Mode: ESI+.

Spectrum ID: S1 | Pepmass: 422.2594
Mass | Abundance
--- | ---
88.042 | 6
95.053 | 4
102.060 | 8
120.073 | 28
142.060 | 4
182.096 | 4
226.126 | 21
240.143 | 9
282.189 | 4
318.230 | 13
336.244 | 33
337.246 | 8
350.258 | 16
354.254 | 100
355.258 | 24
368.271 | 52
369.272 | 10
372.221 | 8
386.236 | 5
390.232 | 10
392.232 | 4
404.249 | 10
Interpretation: Precursor loses H2O to 404.249, CH4O to 390.232. tR 175 s.

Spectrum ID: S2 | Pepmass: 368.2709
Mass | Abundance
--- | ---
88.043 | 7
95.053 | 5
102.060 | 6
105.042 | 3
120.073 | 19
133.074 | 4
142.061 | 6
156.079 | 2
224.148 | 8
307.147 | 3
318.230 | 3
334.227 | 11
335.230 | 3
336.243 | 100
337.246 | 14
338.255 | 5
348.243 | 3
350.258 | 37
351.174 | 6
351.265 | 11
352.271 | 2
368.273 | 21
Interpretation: Precursor loses H2O to 350.258, CH4O to 336.243. tR 177 s.

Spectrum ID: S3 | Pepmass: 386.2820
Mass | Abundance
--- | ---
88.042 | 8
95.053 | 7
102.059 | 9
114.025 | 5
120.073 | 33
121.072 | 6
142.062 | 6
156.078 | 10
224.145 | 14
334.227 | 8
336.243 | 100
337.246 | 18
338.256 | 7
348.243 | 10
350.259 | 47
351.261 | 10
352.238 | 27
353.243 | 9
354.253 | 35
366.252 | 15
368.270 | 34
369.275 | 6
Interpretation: Precursor loses H2O to 368.270, CH4O to 354.253, 2 H2O to 350.259. Candidate ion formulas, none certain: C23H36N3O2+ 0.64. Top candidate: [M+H]+ of C23H35N3O2. If C23H36N3O2+: main product ions: 368.270 C23H34N3O+, 354.253 C22H32N3O+, 352.238 C22H30N3O+, 350.259 C23H32N3+, 338.256 C22H32N3+, 336.243 C22H30N3+, 334.227 C22H28N3+, 224.145 C16H18N+, 142.062 C5H8N3O2+. tR 178 s.

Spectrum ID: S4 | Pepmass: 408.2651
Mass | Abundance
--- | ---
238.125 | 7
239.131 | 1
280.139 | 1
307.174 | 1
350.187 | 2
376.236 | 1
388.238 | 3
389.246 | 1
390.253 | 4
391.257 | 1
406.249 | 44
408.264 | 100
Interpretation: Candidate ion formulas, none certain: C25H34N3O2+ 0.75. Top candidate: [M+H]+ of C25H33N3O2. If C25H34N3O2+: fragments: 390.253 C25H32N3O+, 350.187 C21H24N3O2+, 238.125 C16H16NO+. tR 178 s.

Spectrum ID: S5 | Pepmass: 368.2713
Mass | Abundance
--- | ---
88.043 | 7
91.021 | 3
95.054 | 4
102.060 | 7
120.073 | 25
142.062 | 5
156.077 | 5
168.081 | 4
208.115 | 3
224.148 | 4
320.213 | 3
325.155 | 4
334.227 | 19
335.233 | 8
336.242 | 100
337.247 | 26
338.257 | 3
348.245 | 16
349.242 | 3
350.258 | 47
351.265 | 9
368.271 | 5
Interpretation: Precursor loses H2O to 350.258, CH4O to 336.242. tR 178 s.

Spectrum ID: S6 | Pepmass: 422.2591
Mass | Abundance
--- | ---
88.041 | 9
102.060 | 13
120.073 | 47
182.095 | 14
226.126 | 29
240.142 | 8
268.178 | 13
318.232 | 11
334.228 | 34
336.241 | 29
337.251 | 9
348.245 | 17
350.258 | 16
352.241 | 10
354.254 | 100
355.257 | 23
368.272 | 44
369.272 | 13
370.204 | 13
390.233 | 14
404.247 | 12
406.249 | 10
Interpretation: Precursor loses H2O to 404.247, CH4O to 390.233. Low-mass fragments fit 88.041 C3H6NO2+. tR 179 s.

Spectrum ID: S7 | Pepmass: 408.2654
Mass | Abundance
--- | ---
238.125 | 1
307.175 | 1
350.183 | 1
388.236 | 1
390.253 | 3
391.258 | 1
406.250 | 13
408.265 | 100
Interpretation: Precursor loses H2O to 390.253. Candidate ion formulas, none certain: C25H34N3O2+ 0.84. Top candidate: [M+H]+ of C25H33N3O2. If C25H34N3O2+: main product ions: 390.253 C25H32N3O+, 350.183 C21H24N3O2+, 238.125 C16H16NO+. tR 180 s.

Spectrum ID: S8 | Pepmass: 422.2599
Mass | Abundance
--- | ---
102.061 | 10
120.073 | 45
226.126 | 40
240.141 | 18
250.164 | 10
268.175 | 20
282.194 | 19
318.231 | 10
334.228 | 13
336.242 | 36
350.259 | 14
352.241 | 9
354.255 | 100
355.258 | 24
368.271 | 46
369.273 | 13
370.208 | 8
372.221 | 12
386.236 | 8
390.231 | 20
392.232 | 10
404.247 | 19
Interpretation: Precursor loses H2O to 404.247, CH4O to 390.231. tR 180 s.

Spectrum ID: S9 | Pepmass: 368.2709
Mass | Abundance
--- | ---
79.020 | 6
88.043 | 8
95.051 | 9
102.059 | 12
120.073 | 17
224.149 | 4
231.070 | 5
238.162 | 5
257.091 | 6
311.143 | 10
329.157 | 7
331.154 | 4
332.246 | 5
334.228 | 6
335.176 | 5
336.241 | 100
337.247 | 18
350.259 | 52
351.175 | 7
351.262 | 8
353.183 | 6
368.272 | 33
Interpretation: Precursor loses H2O to 350.259, CH4O to 336.241. tR 181 s.

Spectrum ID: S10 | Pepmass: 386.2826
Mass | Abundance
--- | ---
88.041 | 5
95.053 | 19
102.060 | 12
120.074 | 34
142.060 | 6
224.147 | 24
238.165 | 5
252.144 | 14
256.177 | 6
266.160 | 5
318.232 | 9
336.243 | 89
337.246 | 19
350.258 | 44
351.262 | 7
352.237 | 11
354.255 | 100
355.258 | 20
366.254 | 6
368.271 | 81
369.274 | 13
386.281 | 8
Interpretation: Precursor loses H2O to 368.271, CH4O to 354.255, 2 H2O to 350.258. tR 181 s.

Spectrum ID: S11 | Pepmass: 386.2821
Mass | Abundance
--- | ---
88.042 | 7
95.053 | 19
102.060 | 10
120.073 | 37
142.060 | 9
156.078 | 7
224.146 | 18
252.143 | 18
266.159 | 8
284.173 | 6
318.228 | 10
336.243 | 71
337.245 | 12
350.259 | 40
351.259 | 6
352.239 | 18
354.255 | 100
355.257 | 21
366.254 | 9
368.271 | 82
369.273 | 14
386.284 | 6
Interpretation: Precursor loses H2O to 368.271, CH4O to 354.255, 2 H2O to 350.259. tR 182 s.

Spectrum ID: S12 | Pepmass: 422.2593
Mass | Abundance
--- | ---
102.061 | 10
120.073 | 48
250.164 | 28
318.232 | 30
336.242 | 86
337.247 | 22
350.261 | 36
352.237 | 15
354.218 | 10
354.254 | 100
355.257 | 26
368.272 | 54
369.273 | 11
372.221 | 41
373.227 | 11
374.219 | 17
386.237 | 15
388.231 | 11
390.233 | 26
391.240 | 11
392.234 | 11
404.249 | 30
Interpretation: Precursor loses H2O to 404.249, CH4O to 390.233, 2 H2O to 386.237. tR 182 s.

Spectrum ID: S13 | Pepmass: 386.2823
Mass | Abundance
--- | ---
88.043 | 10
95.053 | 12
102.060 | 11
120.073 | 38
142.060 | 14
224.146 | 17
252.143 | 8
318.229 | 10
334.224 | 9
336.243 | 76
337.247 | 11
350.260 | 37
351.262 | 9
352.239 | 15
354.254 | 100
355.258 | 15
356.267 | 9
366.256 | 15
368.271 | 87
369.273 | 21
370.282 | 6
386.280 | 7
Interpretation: Precursor loses H2O to 368.271, CH4O to 354.254, 2 H2O to 350.260. Candidate ion formulas, none certain: C23H36N3O2+ 0.69. Top candidate: [M+H]+ of C23H35N3O2. If C23H36N3O2+: fragment formulas: 368.271 C23H34N3O+, 356.267 C22H34N3O+, 354.254 C22H32N3O+, 352.239 C22H30N3O+, 350.260 C23H32N3+, 336.243 C22H30N3+, 334.224 C22H28N3+, 142.060 C5H8N3O2+. tR 184 s.

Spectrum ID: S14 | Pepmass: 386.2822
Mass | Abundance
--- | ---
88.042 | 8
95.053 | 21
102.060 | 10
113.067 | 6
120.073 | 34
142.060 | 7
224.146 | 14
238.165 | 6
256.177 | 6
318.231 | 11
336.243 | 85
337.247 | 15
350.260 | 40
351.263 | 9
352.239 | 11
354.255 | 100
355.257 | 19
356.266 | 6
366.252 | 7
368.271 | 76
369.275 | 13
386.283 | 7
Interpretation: Precursor loses H2O to 368.271, CH4O to 354.255, 2 H2O to 350.260. tR 185 s.

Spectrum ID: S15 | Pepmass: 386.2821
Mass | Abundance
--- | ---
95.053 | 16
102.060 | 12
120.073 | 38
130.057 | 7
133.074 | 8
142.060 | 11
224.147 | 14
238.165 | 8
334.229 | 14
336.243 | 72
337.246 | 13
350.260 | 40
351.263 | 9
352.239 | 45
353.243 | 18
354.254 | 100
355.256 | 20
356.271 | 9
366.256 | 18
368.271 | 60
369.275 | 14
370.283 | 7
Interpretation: Precursor loses H2O to 368.271, CH4O to 354.254, 2 H2O to 350.260. Candidate ion formulas, none certain: C23H36N3O2+ 0.65. Top candidate: [M+H]+ of C23H35N3O2. If C23H36N3O2+: main product ions: 368.271 C23H34N3O+, 356.271 C22H34N3O+, 354.254 C22H32N3O+, 352.239 C22H30N3O+, 350.260 C23H32N3+, 336.243 C22H30N3+, 334.229 C22H28N3+, 142.060 C5H8N3O2+. tR 187 s.

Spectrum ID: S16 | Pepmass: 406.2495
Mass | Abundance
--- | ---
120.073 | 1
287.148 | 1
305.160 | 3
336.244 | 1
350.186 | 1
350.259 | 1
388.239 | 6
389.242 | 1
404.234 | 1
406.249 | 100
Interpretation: Precursor loses H2O to 388.239, C4H8 to 350.186. tR 188 s.

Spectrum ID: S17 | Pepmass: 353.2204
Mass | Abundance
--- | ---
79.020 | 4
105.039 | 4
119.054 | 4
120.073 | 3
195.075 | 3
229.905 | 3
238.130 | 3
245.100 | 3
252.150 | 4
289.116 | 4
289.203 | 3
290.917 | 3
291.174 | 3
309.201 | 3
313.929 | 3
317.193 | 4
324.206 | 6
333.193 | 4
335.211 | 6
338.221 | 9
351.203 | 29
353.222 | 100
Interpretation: Precursor loses H2O to 335.211. Candidate ion formulas, none certain: C17H29N4O4+ 0.29. tR 189 s.

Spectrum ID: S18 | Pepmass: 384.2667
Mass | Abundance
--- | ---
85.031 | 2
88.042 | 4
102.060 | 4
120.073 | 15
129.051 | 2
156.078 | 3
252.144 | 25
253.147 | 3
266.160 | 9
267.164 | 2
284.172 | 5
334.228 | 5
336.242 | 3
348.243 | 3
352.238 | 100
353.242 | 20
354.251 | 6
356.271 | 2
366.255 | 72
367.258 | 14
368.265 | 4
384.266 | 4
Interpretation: Precursor loses H2O to 366.255, CH4O to 352.238. tR 190 s.

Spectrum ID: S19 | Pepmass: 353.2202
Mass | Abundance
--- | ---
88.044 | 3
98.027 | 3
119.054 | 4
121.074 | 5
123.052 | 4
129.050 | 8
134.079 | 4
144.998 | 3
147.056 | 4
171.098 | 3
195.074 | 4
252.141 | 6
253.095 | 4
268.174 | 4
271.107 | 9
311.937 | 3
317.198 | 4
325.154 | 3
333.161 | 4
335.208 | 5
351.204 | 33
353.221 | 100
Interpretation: Precursor loses H2O to 335.208, 2 H2O to 317.198. tR 190 s.

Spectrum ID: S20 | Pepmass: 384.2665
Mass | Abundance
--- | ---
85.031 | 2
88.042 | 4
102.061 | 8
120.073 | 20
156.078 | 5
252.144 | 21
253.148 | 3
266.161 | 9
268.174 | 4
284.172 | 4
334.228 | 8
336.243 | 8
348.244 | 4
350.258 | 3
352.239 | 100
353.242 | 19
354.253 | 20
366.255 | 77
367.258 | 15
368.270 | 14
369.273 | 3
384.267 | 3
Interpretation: Precursor loses H2O to 366.255, CH2O to 354.253, CH4O to 352.239. tR 191 s.

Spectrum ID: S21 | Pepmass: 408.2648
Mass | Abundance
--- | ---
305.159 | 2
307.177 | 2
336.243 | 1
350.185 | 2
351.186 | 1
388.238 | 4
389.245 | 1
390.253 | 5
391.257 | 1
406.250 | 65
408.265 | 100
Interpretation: Candidate ion formulas, none certain: C25H34N3O2+ 0.77. Top candidate: [M+H]+ of C25H33N3O2. tR 193 s.

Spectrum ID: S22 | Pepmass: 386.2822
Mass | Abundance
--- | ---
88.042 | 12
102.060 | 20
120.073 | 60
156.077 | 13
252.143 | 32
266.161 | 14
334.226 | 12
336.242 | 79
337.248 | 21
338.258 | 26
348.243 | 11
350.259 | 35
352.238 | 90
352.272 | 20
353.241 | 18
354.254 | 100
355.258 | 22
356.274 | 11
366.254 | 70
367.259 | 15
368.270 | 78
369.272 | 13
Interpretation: Precursor loses H2O to 368.270, CH4O to 354.254, 2 H2O to 350.259. Candidate ion formulas, none certain: C23H36N3O2+ 0.67. Top candidate: [M+H]+ of C23H35N3O2. If C23H36N3O2+: main product ions: 368.270 C23H34N3O+, 354.254 C22H32N3O+, 352.238 C22H30N3O+, 350.259 C23H32N3+, 338.258 C22H32N3+, 336.242 C22H30N3+, 334.226 C22H28N3+, 156.077 C6H10N3O2+. tR 193 s.

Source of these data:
Organism or sample type: Cyanobacteria
MS platform: maXis
Preparation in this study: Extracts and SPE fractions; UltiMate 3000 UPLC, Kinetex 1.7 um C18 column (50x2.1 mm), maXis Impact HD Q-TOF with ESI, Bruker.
Sample metadata: method: C18 reversed phase, ESI, maXis Q-TOF
Project: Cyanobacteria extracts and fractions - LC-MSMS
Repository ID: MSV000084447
